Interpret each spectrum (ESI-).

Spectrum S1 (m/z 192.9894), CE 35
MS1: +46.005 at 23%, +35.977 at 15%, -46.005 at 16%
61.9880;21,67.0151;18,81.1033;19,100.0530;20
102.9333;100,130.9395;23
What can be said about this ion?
Likely inorganic or metal-containing ion. A better scan would help confirm this. Confidence 0.78. tR 8.1 min.

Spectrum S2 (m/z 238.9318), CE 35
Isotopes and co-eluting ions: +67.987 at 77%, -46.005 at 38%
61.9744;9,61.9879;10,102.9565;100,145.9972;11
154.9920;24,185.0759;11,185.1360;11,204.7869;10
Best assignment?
Reads as salt cluster ion (C3H3O6ClNa3-). A better scan would help confirm this. Confidence 0.93. tR 8.1 min.

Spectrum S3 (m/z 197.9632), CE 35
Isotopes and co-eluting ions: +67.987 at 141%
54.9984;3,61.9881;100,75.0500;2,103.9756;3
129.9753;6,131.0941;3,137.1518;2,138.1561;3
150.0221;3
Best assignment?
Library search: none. Tentative formulas, best first: C3H5NO5PS- (42% of fragment height). tR 8.1 min.

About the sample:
Sample origin: Vibrio cholerae
Instrument: Thermo Fusion Orbitrap
Material: bacterial cells
Method: rp neg
Strain: N16961 background
This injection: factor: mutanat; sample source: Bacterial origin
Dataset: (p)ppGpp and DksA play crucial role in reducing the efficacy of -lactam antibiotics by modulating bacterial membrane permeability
